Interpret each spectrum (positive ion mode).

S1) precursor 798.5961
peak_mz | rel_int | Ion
184.0733 | 19 | C5H15NO4P+
262.2549 | 3 | 
264.2687 | 11 | C18H34N+
335.2629 | 4 | 
341.3052 | 9 | C21H41O3+
588.5684 | 4 | C39H74NO2+
600.5712 | 35 | C40H74NO2+ (loss of C5H11O6P)
601.5163 | 2 | 
602.5879 | 3 | 
618.5811 | 61 | C40H76NO3+ (loss of C5H9O5P)
619.5287 | 9 | C39H71O5+ (loss of C6H14NO3P)
636.5925 | 38 | C40H78NO4+ (loss of C5H7O4P)
655.5601 | 3 | 
656.5641 | 3 | 
657.5671 | 11 | 
739.4578 | 2 | 
780.6342 | 100 | 
786.5967 | 3 | 
Result: Ion formula probably C45H85NO8P+. Retention 7.0 min.

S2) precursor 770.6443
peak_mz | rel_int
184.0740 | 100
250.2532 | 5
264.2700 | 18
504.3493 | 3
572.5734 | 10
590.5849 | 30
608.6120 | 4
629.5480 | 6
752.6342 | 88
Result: Neutral losses: H2O to 752.6342, C6H12O6 to 590.5849. No formula scored well. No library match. Retention 7.6 min.

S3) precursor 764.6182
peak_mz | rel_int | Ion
184.0740 | 15 | C5H15NO4P+
185.0778 | 2 | 
186.0786 | 2 | 
187.0800 | 1 | 
623.5007 | 11 | C34H72O7P+ (loss of C8H15NO)
706.5389 | 1 | C38H77NO8P+ (loss of C4H10)
747.5870 | 1 | C42H84O8P+ (loss of NH3)
762.1686 | 1 | 
764.6074 | 100 | 
Result: Ion formula probably C42H87NO8P+. Retention 6.6 min.

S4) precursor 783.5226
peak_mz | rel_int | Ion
86.0982 | 3 | 
125.0004 | 7 | C2H6O4P+
184.0732 | 100 | C5H15NO4P+
185.0759 | 36 | 
497.3431 | 2 | 
781.0709 | 12 | 
Result: Likely the lipid PC 34:6;O (C42H72NO9P, [M+NH4]+). Retention 6.3 min.

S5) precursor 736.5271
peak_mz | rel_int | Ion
125.0007 | 3 | 
184.0735 | 100 | C5H15NO4P+
185.0769 | 30 | 
186.0776 | 14 | 
339.2891 | 97 | C21H39O3+
361.2749 | 6 | C23H37O3+
376.2611 | 5 | C19H39NO4P+
398.2454 | 54 | C21H37NO4P+
462.2974 | 5 | C23H45NO6P+
472.2837 | 3 | 
595.5051 | 38 | 
718.5212 | 5 | C42H73NO6P+ (loss of H2O)
Result: Ion formula probably C42H75NO7P+. Class: Glycerophospholipids. Retention 6.5 min.

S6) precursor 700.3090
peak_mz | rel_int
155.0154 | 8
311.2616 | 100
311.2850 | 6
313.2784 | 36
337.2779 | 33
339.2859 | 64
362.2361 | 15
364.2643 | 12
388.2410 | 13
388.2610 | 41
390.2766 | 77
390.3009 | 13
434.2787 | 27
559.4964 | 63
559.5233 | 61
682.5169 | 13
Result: No formula scored well. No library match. Retention 7.2 min.

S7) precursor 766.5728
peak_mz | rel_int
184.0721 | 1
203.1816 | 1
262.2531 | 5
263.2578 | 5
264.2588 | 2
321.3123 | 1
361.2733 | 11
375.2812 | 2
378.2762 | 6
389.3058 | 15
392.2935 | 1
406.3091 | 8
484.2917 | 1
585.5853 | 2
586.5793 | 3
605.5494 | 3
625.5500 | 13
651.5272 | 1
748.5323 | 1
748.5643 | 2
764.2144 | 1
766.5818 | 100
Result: Neutral losses: H2O to 748.5643. No formula scored well. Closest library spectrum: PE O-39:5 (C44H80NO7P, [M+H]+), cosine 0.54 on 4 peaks; too weak to name it. Retention 7.5 min.

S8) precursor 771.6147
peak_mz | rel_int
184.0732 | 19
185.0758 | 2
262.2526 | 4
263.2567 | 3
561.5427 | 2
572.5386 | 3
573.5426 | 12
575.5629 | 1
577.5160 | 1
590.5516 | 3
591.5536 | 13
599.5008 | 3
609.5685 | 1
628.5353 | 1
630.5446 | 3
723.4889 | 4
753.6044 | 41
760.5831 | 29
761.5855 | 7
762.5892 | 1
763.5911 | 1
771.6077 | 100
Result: Neutral losses: H2O to 753.6044, C6H12O6 to 591.5536. No formula scored well. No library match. Retention 6.7 min.

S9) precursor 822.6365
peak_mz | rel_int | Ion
184.0736 | 3 | C5H15NO4P+
264.2685 | 1 | 
278.2837 | 1 | 
395.3510 | 1 | 
624.6046 | 2 | 
642.6213 | 4 | C43H80NO2+ (loss of C5H9O5P)
660.6256 | 1 | 
681.5804 | 31 | 
763.5713 | 1 | 
804.6678 | 11 | 
822.6335 | 100 | C48H89NO7P+ (precursor)
Result: Ion formula probably C48H89NO7P+. This scan alone may not settle the call. Retention 7.6 min.

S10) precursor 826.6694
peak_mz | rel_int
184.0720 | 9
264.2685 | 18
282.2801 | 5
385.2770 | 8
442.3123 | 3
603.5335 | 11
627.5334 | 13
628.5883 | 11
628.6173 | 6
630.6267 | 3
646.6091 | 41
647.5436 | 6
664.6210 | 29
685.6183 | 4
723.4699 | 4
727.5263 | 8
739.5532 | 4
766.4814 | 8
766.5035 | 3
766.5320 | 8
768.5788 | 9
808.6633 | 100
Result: Neutral losses: H2O to 808.6633, C6H10O5 to 664.6210, C6H12O6 to 646.6091. No formula scored well. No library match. Retention 6.9 min.

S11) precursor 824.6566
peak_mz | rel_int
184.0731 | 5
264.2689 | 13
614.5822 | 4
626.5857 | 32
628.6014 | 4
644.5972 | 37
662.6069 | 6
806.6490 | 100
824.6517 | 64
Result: Neutral losses: H2O to 806.6490, C6H12O6 to 644.5972. No formula scored well. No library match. Retention 7.2 min.

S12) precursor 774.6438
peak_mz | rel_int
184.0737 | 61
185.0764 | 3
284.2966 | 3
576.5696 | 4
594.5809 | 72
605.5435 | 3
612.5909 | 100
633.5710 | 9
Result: Neutral losses: C6H10O5 to 612.5909, C6H12O6 to 594.5809. No formula scored well. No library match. Retention 7.4 min.

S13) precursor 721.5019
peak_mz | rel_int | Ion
59.0610 | 3 | C2H7N2+
86.0992 | 1 | 
102.1298 | 1 | 
184.0730 | 20 | C5H15NO4P+
185.0754 | 4 | 
580.5682 | 2 | 
602.5200 | 1 | 
606.5562 | 15 | 
721.5064 | 100 | C44H70N2O4P+ (precursor)
Result: Ion formula probably C44H70N2O4P+. This ion alone may not settle the call. Retention 7.7 min.

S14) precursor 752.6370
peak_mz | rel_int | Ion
88.1124 | 2 | C5H14N+
164.0098 | 5 | 
250.2556 | 2 | 
264.2691 | 23 | C18H34N+
282.2793 | 2 | C18H36NO+
307.3011 | 4 | C21H39O+
361.2751 | 18 | C23H37O3+
392.2910 | 13 | C24H40O4+•
441.2390 | 3 | 
572.5758 | 9 | C39H74NO+ (loss of C6H12O6)
574.5882 | 4 | 
589.5534 | 6 | C39H73O3+ (loss of C6H13NO4)
590.5876 | 6 | C39H76NO2+ (loss of C6H10O5)
611.5359 | 14 | 
629.5400 | 3 | C37H73O7+ (loss of C8H13N)
709.5149 | 38 | 
734.5475 | 4 | 
750.1329 | 2 | 
752.6332 | 100 | C45H86NO7+ (precursor)
Result: Ion formula probably C45H86NO7+. This ion alone may not settle the call. Retention 7.6 min.

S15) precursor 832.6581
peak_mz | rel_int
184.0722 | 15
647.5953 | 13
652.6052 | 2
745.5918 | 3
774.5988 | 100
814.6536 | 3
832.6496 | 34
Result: A weak lead: PC 38:2, C46H88NO8P, [M+NH4]+. The selected precursor is its M+1 isotope peak. Retention 7.1 min.

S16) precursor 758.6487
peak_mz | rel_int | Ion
184.0736 | 28 | C9H12O4+•
266.2833 | 2 | 
284.2954 | 5 | C18H38NO+
302.3055 | 2 | 
312.3258 | 3 | 
560.5743 | 3 | 
578.5855 | 65 | C38H76NO2+ (loss of C6H12O6)
596.5966 | 100 | C38H78NO3+ (loss of C6H10O5)
740.6368 | 2 | 
Result: Likely the lipid HexCer 38:0;O2 (C44H87NO8, [M+H]+). Retention 7.5 min.

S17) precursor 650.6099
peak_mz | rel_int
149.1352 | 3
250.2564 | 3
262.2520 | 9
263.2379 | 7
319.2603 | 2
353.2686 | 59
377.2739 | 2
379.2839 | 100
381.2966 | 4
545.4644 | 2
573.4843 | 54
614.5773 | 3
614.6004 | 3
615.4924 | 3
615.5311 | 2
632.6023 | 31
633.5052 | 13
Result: The ion is C41H80NO4+. Retention 7.6 min.

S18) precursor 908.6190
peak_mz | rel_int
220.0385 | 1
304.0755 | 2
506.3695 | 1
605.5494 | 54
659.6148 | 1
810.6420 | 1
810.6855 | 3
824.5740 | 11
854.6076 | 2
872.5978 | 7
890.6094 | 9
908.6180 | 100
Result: Neutral losses: H2O to 890.6094, 2 H2O to 872.5978. No formula scored well. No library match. Retention 7.0 min.

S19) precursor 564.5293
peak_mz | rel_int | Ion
224.2399 | 2 | 
236.2445 | 3 | 
247.2476 | 2 | 
252.2692 | 8 | C17H34N+
264.2694 | 47 | C18H34N+
282.2846 | 7 | 
300.2915 | 2 | 
534.5240 | 10 | C35H68NO2+ (loss of CH2O)
546.4875 | 1 | 
546.5217 | 28 | C36H68NO2+ (loss of H2O)
546.5548 | 1 | 
564.5345 | 100 | C36H70NO3+ (precursor)
Result: A weak lead: Cer 36:2;O2, C36H69NO3, [M+H]+. Retention 6.6 min.

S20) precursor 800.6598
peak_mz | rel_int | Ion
184.0737 | 5 | 
264.2696 | 4 | C18H34N+
282.2799 | 3 | 
356.3517 | 2 | 
602.5856 | 10 | C40H76NO2+ (loss of C6H14O7)
620.5961 | 70 | C40H78NO3+ (loss of C6H12O6)
638.6063 | 100 | C40H80NO4+ (loss of C6H10O5)
782.6465 | 18 | C46H88NO8+ (loss of H2O)
800.6590 | 60 | C46H90NO9+ (precursor)
Result: Likely the lipid HexCer 40:1;O3 (C46H89NO9, [M+H]+). Retention 7.5 min.

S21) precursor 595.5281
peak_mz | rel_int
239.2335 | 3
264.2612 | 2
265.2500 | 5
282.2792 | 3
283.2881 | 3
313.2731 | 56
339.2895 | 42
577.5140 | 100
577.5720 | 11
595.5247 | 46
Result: The ion is C37H71O5+. Retention 7.1 min.

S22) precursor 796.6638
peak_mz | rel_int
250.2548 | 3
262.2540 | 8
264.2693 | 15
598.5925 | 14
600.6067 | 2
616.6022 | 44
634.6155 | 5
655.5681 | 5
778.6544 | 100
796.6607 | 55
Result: Neutral losses: H2O to 778.6544, C6H12O6 to 616.6022. No formula scored well. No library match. Retention 7.6 min.

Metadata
Organism: Mus musculus
Enos background: +/+
Material: sciatic nerve
Genotype: db/db
Health: diabetic
Data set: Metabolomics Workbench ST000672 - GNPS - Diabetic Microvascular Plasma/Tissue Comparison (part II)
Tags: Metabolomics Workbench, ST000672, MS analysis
